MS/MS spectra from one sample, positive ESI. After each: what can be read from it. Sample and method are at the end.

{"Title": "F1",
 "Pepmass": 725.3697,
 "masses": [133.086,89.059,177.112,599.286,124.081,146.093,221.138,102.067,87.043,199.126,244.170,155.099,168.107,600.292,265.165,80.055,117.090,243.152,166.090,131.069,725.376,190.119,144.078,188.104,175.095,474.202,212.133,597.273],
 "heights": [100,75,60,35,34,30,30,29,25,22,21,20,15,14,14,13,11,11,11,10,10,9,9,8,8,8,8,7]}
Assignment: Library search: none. No formula scored well. Low-mass fragments fit 89.059 C4H9O2+, 87.043 C4H7O2+. Commonly read as 89.059 (polyethylene glycol unit), though other structures fit. Retention time: 287 s.

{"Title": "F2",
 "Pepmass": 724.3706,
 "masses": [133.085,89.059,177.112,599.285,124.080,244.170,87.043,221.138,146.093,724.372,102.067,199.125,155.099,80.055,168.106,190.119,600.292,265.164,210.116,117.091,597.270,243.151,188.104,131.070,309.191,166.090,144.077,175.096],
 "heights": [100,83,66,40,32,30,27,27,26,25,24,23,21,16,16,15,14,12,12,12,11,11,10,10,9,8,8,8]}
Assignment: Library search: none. No formula scored well. Low-mass fragments fit 144.077 C5H10N3O2+, 131.070 C6H11O3+, 117.091 C6H13O2+, 89.059 C4H9O2+, 87.043 C4H7O2+. Commonly read as 89.059 (polyethylene glycol unit), though other structures fit. Retention time: 288 s.

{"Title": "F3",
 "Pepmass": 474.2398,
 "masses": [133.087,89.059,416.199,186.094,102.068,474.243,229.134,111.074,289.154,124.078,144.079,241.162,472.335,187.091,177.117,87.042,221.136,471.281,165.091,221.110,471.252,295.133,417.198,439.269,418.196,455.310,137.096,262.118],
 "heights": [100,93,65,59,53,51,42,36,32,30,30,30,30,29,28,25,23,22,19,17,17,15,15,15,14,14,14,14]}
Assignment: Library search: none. No formula scored well. Low-mass fragments fit 137.096 C9H13O+, 89.059 C4H9O2+. Commonly read as 89.059 (polyethylene glycol unit), though other structures fit. Retention time: 296 s.

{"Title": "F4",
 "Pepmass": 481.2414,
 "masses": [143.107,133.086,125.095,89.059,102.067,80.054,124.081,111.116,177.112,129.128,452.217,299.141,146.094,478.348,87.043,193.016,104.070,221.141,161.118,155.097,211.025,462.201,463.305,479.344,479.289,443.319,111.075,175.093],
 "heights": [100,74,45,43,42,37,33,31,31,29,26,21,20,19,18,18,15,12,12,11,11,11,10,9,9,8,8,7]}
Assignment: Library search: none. No formula scored well. Low-mass fragments fit 143.107 C8H15O2+, 104.070 C4H10NO2+. Retention time: 297 s.

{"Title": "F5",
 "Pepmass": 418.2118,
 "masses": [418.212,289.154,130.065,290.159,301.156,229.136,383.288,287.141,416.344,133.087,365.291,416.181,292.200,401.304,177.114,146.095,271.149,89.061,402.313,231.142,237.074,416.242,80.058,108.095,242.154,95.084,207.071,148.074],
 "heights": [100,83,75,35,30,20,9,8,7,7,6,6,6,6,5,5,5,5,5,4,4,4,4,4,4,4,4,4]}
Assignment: C25H28N3O3+; most likely C25H27N3O3 as [M+H]+. No structure assigned. This scan alone may not settle the call. (p = 0.72). Retention time: 299 s.
Structure candidates for C25H27N3O3 [M+H]+, most likely first: OC1CCC(Cc2cc(-c3ccccc3)on2)OC1CNCc1c[nH]c2ccccc12: 0.28; other: 0.72
Fragment ions: m/z 130.065 C9H8N+; m/z 146.095 C10H12N+; m/z 242.154 C16H20NO+; m/z 289.154 C16H21N2O3+; m/z 301.156 C17H21N2O3+; m/z 418.212 C25H28N3O3+ (precursor)

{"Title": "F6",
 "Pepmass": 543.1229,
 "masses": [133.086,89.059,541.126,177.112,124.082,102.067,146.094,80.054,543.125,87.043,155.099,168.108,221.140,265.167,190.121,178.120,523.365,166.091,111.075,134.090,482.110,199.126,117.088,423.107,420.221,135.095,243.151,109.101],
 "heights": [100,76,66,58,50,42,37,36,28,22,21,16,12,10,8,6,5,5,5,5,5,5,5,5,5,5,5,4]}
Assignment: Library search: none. No formula scored well. Low-mass fragments fit 89.059 C4H9O2+. Commonly read as 89.059 (polyethylene glycol unit), though other structures fit. Retention time: 300 s.

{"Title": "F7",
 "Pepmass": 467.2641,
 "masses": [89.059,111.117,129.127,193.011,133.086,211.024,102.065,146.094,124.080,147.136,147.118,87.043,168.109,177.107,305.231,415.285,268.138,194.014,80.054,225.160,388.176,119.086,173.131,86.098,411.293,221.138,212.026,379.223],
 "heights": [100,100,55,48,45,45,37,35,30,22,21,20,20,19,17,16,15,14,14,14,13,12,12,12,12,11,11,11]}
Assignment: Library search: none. No formula scored well. Low-mass fragments fit 119.086 C9H11+, 111.117 C8H15+, 89.059 C4H9O2+, 87.043 C4H7O2+. Commonly read as 89.059 (polyethylene glycol unit), though other structures fit. Retention time: 301 s.

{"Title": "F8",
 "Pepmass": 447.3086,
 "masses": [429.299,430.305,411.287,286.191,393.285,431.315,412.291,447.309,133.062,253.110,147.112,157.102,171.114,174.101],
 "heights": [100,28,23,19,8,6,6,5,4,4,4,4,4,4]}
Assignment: Best ion formula, uncertain: C25H44NaO5+. Retention time: 304 s.

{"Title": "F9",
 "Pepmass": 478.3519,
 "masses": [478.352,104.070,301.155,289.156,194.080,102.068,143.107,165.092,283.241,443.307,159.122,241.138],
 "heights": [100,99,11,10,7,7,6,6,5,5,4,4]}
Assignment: Best ion formula, uncertain: C28H48NO5+. Class: Steroids and steroid derivatives. (p = 0.57). Retention time: 306 s.
Structure candidates for C28H47NO5 [M+H]+, most likely first: CC(CNC(=O)CCC(C)C1CCC2C3C(O)CC4CC(O)CCC4(C)C3CCC12C)C(=O)O: 0.07; CCOC(=O)CNC(=O)CCC(C)C1CCC2C3C(O)CC4CC(O)CCC4(C)C3CCC12C: 0.07; CC(CC(=O)O)NC(=O)CCC(C)C1CCC2C3C(O)CC4CC(O)CCC4(C)C3CCC12C: 0.07; COC(=O)CCNC(=O)CCC(C)C1CCC2C3C(O)CC4CC(O)CCC4(C)C3CCC12C: 0.05; CCOC(=O)CNC(=O)CCC(C)C1CCC2C3CCC4CC(O)CCC4(C)C3CC(O)C12C: 0.05; other: 0.69
Fragment ions: m/z 104.070 C4H10NO2+; m/z 143.107 C8H15O2+; m/z 165.092 C10H13O2+; m/z 194.080 C10H12NO3+; m/z 283.241 C21H31+; m/z 478.352 C28H48NO5+ (precursor)

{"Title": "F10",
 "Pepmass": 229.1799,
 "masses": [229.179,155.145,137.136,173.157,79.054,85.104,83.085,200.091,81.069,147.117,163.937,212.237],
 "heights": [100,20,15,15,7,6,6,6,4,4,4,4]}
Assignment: Composition C13H25O3+; not identified further. Retention time: 311 s.

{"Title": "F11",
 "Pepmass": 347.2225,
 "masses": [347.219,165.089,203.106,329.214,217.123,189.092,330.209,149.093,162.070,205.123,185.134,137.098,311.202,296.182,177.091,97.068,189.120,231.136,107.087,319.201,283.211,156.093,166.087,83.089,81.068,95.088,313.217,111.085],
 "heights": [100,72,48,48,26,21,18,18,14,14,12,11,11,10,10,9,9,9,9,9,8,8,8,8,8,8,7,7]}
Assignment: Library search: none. No formula scored well. Retention time: 319 s.

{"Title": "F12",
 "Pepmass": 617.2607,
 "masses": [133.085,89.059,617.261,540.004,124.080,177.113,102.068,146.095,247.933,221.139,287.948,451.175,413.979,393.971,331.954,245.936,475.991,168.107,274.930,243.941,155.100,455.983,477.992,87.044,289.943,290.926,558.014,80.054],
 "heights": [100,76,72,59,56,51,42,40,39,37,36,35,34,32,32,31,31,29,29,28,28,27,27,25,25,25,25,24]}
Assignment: Best ion formula, uncertain: C33H37N4O8+. This spectrum alone may not be enough to confirm it. Much of the strong signal is not assigned to this ion. Retention time: 319 s.

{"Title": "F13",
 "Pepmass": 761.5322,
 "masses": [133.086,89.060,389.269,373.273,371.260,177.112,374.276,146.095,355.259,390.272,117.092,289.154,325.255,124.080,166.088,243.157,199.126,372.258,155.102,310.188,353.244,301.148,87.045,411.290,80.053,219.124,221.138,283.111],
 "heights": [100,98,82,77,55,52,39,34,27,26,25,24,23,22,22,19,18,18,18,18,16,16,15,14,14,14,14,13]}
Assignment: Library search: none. No formula scored well. Low-mass fragments fit 89.060 C4H9O2+. Commonly read as 89.060 (polyethylene glycol unit), though other structures fit. Retention time: 320 s.

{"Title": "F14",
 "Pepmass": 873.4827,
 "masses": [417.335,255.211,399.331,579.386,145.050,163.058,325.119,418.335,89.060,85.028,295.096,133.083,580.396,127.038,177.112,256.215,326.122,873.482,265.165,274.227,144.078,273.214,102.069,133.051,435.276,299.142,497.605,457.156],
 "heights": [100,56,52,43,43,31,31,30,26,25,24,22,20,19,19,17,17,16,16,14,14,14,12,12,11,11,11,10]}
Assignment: [M+H]+ of C44H72O17; a weak lead is CC1CCC2(OC1)OC1CC3C4CCC5CC(OC6OC(COC7OCC(O)C(O)C7O)C(O)C(O)C6OC6OC(CO)C(O)C(O)C6O)CCC5(C)C4CCC3(C)C1C2C or something close to it. Class: Steroids and steroid derivatives. (p = 0.51). Retention time: 324 s.
Structure candidates for C44H72O17 [M+H]+, most likely first: CC1CCC2(OC1)OC1CC3C4CCC5CC(OC6OC(COC7OCC(O)C(O)C7O)C(OC7OC(CO)C(O)C(O)C7O)C(O)C6O)CCC5(C)C4CCC3(C)C1C2C: 0.11; CC1CCC2(OC1)OC1CC3C4CCC5CC(OC6OC(CO)C(O)C(OC7OCC(O)C(O)C7O)C6OC6OC(CO)C(O)C(O)C6O)CCC5(C)C4CCC3(C)C1C2C: 0.10; CC1CCC2(OC1)OC1CC3C4CCC5CC(OC6OC(COC7OCC(O)C(O)C7O)C(O)C(O)C6OC6OC(CO)C(O)C(O)C6O)CCC5(C)C4CCC3(C)C1C2C: 0.08; Capsicoside C2, CC1CCC2(OC1)OC1CC3C4CCC5CC(OC6OC(CO)C(OC7OC(CO)C(O)C(OC8OCC(O)C(O)C8O)C7O)C(O)C6O)CCC5(C)C4CCC3(C)C1C2C: 0.08; CC1CCC2(OC1)OC1CC3C4CCC5CC(OC6OC(CO)C(OC7OCC(O)C(O)C7O)C(O)C6OC6OC(CO)C(O)C(O)C6O)CCC5(C)C4CCC3(C)C1C2C: 0.08; other: 0.55
Fragment ions: m/z 85.028 C4H5O2+; m/z 89.060 C4H9O2+; m/z 145.050 C6H9O4+; m/z 255.211 C19H27+; m/z 265.165 C12H25O6+; m/z 295.096 C18H15O4+; m/z 299.142 C22H19O+; m/z 417.335 C27H45O3+; m/z 579.386 C33H55O8+; m/z 580.396 C33H56O8+•; m/z 873.482 C44H73O17+ (precursor)

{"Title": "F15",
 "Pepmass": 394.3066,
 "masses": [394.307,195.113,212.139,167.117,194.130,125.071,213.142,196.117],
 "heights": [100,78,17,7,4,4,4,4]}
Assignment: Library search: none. Formula candidates: C22H40N3O3+ (48% of fragment height). Low-mass fragments fit 167.117 C9H15N2O+. Retention time: 325 s.

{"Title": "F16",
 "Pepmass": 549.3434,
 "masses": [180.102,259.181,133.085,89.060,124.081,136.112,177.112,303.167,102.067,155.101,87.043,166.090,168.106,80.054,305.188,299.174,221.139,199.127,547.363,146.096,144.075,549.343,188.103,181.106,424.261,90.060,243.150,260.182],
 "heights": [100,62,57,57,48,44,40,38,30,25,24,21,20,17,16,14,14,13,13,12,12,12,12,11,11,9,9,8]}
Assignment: Best ion formula, uncertain: C32H45N4O4+. (p = 0.59). Retention time: 326 s.
Fragment ions: m/z 87.043 C4H7O2+; m/z 136.112 C9H14N+; m/z 146.096 C10H12N+; m/z 180.102 C10H14NO2+; m/z 188.103 C7H14N3O3+; m/z 259.181 C16H23N2O+; m/z 305.188 C20H23N3+•; m/z 549.343 C32H45N4O4+ (precursor)

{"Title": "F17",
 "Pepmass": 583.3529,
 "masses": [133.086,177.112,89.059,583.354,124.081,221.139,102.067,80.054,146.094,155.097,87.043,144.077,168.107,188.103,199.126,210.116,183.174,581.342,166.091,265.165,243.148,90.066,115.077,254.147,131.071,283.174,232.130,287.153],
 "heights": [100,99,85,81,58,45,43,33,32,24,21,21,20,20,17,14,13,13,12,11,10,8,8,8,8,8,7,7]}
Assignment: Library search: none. No formula scored well. Low-mass fragments fit 144.077 C5H10N3O2+, 89.059 C4H9O2+, 87.043 C4H7O2+. Commonly read as 89.059 (polyethylene glycol unit), though other structures fit. Retention time: 326 s.

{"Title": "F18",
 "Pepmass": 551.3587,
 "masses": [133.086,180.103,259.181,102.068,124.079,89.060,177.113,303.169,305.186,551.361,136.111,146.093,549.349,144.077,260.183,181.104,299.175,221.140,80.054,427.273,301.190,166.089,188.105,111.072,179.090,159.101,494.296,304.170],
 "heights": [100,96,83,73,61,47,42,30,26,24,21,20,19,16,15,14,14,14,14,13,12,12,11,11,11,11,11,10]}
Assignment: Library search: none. No formula scored well. Low-mass fragments fit 159.101 C8H15O3+, 136.111 C9H14N+. Retention time: 327 s.

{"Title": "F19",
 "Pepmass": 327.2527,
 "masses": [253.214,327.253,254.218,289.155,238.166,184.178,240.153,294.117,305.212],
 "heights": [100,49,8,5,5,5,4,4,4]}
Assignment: Best ion formula, uncertain: C19H35O4+. This scan alone may not settle the call. Retention time: 327 s.

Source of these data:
Organism or sample type: Homo sapiens
Acquired on: maXis impact HD
Preparation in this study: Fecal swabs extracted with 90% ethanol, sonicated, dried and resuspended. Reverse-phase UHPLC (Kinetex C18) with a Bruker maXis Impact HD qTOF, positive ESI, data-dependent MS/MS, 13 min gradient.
Material: stool (fecal swab)
Extract: 90% ethanol-water
Method: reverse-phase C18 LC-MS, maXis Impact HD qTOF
Dataset: American Gut Phase 1 - Metabolomics
Repository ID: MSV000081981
